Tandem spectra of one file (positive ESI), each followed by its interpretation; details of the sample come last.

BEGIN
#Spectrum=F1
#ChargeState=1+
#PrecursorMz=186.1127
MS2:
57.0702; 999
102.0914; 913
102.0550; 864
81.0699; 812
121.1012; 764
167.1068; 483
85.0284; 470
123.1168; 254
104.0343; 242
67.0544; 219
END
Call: Fragments: 102.0914 C5H12NO+, 102.0550 C4H8NO2+, 81.0699 C6H9+, 57.0702 C4H9+. Likely formula C9H15NO3 ([M+H]+, ion C9H16NO3+). Estimated probability 0.81. Elutes at 169 s.
Structure candidates for C9H15NO3 [M+H]+, most likely first: CC(=O)CC(=O)NC(=O)CC(C)C (in silico) 0.07; 2-methyl-N-(3-oxobutanoyl)butanamide, CCC(C)C(=O)NC(=O)CC(C)=O 0.06; N-(3-oxobutanoyl)pentanamide, CCCCC(=O)NC(=O)CC(C)=O 0.04; not listed 0.83

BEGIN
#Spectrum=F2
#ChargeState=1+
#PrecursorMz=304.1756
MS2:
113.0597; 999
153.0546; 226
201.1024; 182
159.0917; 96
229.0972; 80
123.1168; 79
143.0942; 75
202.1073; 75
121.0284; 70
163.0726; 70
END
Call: Fragment formulas: 153.0546 C8H9O3+, 113.0597 C6H9O2+. [M+NH4]+ of C14H22O6; best candidate, uncertain: C=C(C)C(=O)OCCOCCOCCOC(=O)C(=C)C. Estimated probability 0.59. Elutes at 170 s.
Structure candidates for C14H22O6 [M+NH4]+, most likely first: C=C(C)C(=O)OCCOCCOCCOC(=O)C(=C)C 0.59; not listed 0.41

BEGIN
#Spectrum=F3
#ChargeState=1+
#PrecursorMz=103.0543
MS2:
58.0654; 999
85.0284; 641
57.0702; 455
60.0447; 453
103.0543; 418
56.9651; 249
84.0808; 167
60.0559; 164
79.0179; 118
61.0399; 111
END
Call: Unknown. Elutes at 171 s.

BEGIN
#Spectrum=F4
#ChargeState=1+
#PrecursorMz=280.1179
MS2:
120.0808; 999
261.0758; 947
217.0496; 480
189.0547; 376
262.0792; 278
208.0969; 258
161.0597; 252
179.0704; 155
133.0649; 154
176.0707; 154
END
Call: Peaks explained: 217.0496 C12H9O4+, 189.0547 C11H9O3+. Ion formula probably C14H18NO5+. Estimated probability 0.77. Elutes at 155 s.

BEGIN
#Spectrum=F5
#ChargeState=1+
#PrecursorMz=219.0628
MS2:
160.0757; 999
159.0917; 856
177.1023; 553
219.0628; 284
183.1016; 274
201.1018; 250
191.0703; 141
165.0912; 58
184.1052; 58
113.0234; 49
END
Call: Ion formula probably C10H12NaO4+. Some main peaks are unassigned, so the spectrum may be mixed. Elutes at 155 s.

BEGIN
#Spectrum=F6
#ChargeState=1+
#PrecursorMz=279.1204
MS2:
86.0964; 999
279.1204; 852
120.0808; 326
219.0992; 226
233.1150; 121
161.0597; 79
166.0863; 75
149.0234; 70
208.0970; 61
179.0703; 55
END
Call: Losses from the precursor: CH2O2 to 233.1150, C2H4O2 to 219.0992. Small ions: 120.0808 C8H10N+, 86.0964 C5H12N+. Elutes at 163 s.

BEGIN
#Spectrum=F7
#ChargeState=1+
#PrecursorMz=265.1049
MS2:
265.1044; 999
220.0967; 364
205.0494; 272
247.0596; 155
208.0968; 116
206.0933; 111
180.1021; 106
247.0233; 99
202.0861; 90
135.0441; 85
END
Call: No confident match or formula. Elutes at 164 s.

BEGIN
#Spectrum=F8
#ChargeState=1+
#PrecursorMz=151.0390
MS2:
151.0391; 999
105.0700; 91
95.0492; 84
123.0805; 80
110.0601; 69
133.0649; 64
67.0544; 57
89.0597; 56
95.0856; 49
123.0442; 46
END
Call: The ion is C8H7O3+. Possibly formed in the source. Elutes at 168 s.

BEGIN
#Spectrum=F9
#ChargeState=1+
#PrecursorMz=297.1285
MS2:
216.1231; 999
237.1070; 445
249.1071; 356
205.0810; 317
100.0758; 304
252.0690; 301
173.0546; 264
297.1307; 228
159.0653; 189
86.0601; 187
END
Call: Ion formula probably C9H18N6NaO4+. A better scan would help confirm this. Estimated probability 0.69. Elutes at 157 s.
Structure candidates for C9H18N6O4 [M+Na]+, most likely first: COCN(CO)c1nc(N)nc(N(CO)COC)n1 (in silico) 0.08; COCN(COC)c1nc(N)nc(N(CO)CO)n1 0.05; COCNc1nc(NCOC)nc(N(CO)CO)n1 0.04; not listed 0.83

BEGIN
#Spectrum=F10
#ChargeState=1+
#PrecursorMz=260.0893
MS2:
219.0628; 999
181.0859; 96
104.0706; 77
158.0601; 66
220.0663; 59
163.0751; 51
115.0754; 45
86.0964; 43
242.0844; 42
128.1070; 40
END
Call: Main product ions: 219.0628 C10H12NaO4+, 181.0859 C10H13O3+, 163.0751 C10H11O2+, 158.0601 C10H8NO+, 115.0754 C6H11O2+, 104.0706 C4H10NO2+. Ion formula probably C12H15NNaO4+. Estimated probability 0.50. Elutes at 159 s.

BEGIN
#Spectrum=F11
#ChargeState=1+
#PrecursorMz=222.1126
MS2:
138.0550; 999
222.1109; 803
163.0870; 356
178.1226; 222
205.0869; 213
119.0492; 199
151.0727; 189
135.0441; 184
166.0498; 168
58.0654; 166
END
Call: Losses from the precursor: NH3 to 205.0869, CO2 to 178.1226, C4H8 to 166.0498. Small ions: 138.0550 C7H8NO2+, 58.0654 C3H8N+. Elutes at 170 s.

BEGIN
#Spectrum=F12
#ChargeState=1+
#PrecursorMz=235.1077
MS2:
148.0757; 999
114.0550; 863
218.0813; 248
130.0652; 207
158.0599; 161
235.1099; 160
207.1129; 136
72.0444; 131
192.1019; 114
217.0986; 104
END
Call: Tentatively N-[3-(2-formamidophenyl)-3-oxopropyl]acetamide, CC(=O)NCCC(=O)c1ccccc1NC=O or a related isomer (C12H14N2O3, [M+H]+). Estimated probability 0.50. Elutes at 164 s.
Structure candidates for C12H14N2O3 [M+H]+, most likely first: N-[3-(2-formamidophenyl)-3-oxopropyl]acetamide, CC(=O)NCCC(=O)c1ccccc1NC=O 0.38; not listed 0.62

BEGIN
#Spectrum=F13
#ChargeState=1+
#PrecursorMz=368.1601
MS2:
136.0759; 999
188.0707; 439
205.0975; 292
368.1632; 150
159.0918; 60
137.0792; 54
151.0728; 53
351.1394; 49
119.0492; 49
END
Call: Likely YW dipeptide, NC(Cc1ccc(O)cc1)C(=O)NC(Cc1c[nH]c2ccccc12)C(=O)O or a close isomer (C20H21N3O4, [M+H]+). Class: Carboxylic acids and derivatives. Estimated probability 0.73. Elutes at 168 s.
Structure candidates for C20H21N3O4 [M+H]+, most likely first: YW dipeptide, NC(Cc1ccc(O)cc1)C(=O)NC(Cc1c[nH]c2ccccc12)C(=O)O 0.73; not listed 0.27

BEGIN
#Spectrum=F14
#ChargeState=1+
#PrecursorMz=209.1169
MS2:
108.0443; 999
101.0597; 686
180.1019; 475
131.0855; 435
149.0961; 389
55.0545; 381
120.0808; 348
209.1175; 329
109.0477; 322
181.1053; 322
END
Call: Losses from the precursor: C2H4O2 to 149.0961. Small ions: 149.0961 C10H13O+, 131.0855 C10H11+, 101.0597 C5H9O2+, 55.0545 C4H7+. Elutes at 161 s.

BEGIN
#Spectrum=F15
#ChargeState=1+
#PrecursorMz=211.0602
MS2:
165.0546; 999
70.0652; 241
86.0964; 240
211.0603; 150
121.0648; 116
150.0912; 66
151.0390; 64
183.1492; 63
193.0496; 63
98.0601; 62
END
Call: Losses from the precursor: CH2O2 to 165.0546. Small ions: 121.0648 C8H9O+. Elutes at 165 s.

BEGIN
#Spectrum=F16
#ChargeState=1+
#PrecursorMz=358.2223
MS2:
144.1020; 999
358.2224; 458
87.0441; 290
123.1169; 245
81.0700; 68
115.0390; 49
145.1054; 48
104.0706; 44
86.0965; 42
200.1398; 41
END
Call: Assigned ions: 144.1020 C7H14NO2+, 123.1169 C9H15+, 87.0441 C4H7O2+, 81.0700 C6H9+. Likely formula C18H31NO6 ([M+H]+, ion C18H32NO6+). Estimated probability 0.70. Elutes at 169 s.

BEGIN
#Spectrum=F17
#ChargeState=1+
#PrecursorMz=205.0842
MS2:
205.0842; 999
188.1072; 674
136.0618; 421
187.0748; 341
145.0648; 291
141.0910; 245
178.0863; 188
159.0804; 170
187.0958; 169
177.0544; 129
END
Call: Ion formula probably C10H14NaO3+. A better scan would help confirm this. Elutes at 157 s.

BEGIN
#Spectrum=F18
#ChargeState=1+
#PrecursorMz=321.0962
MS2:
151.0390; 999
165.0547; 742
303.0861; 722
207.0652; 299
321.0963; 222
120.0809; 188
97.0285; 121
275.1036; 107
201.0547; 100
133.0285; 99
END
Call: Losses from the precursor: H2O to 303.0861. Small ions: 120.0809 C8H10N+, 97.0285 C5H5O2+. Elutes at 169 s.

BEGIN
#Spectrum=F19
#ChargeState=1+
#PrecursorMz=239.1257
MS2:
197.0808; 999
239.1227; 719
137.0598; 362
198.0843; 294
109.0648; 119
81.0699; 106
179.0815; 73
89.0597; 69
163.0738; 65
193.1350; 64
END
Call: Small ions: 89.0597 C4H9O2+, 81.0699 C6H9+. Elutes at 161 s.

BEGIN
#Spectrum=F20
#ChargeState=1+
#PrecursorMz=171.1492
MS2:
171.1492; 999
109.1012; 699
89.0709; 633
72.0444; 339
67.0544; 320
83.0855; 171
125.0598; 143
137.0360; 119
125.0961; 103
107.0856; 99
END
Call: Peaks explained: 109.1012 C8H13+, 89.0709 C3H9N2O+. Likely formula C9H18N2O ([M+H]+, ion C9H19N2O+). Estimated probability 0.88. Elutes at 164 s.

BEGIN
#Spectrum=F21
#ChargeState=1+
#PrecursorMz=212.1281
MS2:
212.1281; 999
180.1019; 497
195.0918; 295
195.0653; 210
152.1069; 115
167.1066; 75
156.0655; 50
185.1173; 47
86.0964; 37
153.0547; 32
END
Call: Fragment formulas: 180.1019 C10H14NO2+, 167.1066 C10H15O2+, 152.1069 C9H14NO+. Likely formula C11H17NO3 ([M+H]+, ion C11H18NO3+). Estimated probability 0.84. Elutes at 172 s.

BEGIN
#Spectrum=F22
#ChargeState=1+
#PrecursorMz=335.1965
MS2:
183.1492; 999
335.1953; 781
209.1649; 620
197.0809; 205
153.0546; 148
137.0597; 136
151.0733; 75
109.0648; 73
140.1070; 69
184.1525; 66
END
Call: Main product ions: 209.1649 C12H21N2O+, 197.0809 C10H13O4+, 183.1492 C10H19N2O+, 153.0546 C8H9O3+. Likely formula C18H26N2O4 ([M+H]+, ion C18H27N2O4+). Estimated probability 0.84. Elutes at 155 s.

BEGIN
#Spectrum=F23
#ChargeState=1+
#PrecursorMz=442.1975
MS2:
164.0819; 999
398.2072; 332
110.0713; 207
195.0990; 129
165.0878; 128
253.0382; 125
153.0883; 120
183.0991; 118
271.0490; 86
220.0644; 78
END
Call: Assigned ions: 398.2072 C22H28N3O4+, 164.0819 C8H10N3O+, 110.0713 C5H8N3+. Likely formula C23H27N3O6 ([M+H]+, ion C23H28N3O6+). Estimated probability 0.84. Elutes at 169 s.

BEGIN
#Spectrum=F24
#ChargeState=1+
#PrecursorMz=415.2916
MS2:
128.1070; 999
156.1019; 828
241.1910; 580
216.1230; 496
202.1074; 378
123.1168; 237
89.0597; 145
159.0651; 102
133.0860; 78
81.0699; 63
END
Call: Candidate ion formulas, none certain: C20H39N4O5+ (score 0.58, explains 92%). The first would be C20H38N4O5 as [M+H]+. Under C20H39N4O5+: fragment formulas: 241.1910 C13H25N2O2+, 216.1230 C10H18NO4+, 156.1019 C8H14NO2+, 128.1070 C7H14NO+. Elutes at 171 s.

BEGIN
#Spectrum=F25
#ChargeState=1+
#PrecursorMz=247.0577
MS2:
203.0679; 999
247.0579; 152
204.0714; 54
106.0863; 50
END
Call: Ion formula probably C11H12NaO5+. Estimated probability 0.66. Elutes at 155 s.

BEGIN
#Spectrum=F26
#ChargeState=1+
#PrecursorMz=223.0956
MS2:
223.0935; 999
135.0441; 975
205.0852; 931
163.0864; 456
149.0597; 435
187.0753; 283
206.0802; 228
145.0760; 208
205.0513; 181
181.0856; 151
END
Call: Losses from the precursor: H2O to 205.0852, 2 H2O to 187.0753, C2H2O to 181.0856. Small ions: 145.0760 C9H9N2+. Elutes at 166 s.

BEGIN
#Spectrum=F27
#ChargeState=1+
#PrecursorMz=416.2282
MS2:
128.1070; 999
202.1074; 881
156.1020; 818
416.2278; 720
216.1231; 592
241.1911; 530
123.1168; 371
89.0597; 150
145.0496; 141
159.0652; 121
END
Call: Likely formula C20H33NO8 ([M+H]+, ion C20H34NO8+). A better scan would help confirm this. Estimated probability 0.84. Elutes at 172 s.

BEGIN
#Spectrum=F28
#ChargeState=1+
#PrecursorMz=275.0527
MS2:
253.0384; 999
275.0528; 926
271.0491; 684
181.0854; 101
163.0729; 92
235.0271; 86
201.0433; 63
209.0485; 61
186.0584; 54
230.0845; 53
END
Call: Ion formula probably C12H12NaO6+. A better scan would help confirm this. Some main peaks are unassigned, so the spectrum may be mixed. Elutes at 158 s.

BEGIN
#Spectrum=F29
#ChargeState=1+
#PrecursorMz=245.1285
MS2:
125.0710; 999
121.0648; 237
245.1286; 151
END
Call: Peaks explained: 125.0710 C6H9N2O+, 121.0648 C8H9O+. Likely formula C14H16N2O2 ([M+H]+, ion C14H17N2O2+). Estimated probability 0.85. Elutes at 168 s.
Structure candidates for C14H16N2O2 [M+H]+, most likely first: Cn1cc(NC2CCCc3occc32)ccc1=O 0.10; not listed 0.90

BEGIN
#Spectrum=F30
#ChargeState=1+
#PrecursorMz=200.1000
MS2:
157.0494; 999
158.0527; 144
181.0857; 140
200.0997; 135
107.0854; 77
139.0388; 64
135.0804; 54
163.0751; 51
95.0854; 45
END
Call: Likely formula C10H14O4 ([M+H]+, ion C10H15O4+). What was isolated is the M+1 isotope of that ion. Estimated probability 0.88. Elutes at 171 s.

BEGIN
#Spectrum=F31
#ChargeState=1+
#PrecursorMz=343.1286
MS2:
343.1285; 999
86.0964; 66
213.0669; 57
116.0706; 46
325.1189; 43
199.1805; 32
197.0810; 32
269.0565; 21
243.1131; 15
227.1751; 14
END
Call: Likely formula C18H18N2O5 ([M+H]+, ion C18H19N2O5+). A better scan would help confirm this. Estimated probability 0.71. Elutes at 156 s.

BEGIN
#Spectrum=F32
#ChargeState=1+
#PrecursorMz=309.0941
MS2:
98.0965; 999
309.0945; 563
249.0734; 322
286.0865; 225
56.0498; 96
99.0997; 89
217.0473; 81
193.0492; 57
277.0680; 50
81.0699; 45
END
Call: Fragments: 277.0680 C12H14NaO6+, 249.0734 C11H14NaO5+, 217.0473 C10H10NaO4+, 193.0492 C10H9O4+, 81.0699 C6H9+. Likely formula C13H18O7 ([M+Na]+, ion C13H18NaO7+). Elutes at 163 s.

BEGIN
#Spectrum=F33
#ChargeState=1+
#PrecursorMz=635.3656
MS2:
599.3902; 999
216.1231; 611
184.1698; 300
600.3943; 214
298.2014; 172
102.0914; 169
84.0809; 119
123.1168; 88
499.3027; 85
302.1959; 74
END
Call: Losses from the precursor: HCl to 599.3902. Small ions: 123.1168 C9H15+, 102.0914 C5H12NO+, 84.0809 C5H10N+. Elutes at 167 s.

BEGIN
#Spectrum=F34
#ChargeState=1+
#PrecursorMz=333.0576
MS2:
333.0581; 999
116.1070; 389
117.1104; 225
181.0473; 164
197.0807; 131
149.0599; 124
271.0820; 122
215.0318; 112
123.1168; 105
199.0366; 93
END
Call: Small ions: 123.1168 C9H15+, 116.1070 C6H14NO+. Elutes at 165 s.

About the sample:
Instrument: Q Exactive
Method: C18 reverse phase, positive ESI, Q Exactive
Run type: pooled QC
Title: Chemical and Genetic Fungal Diversity
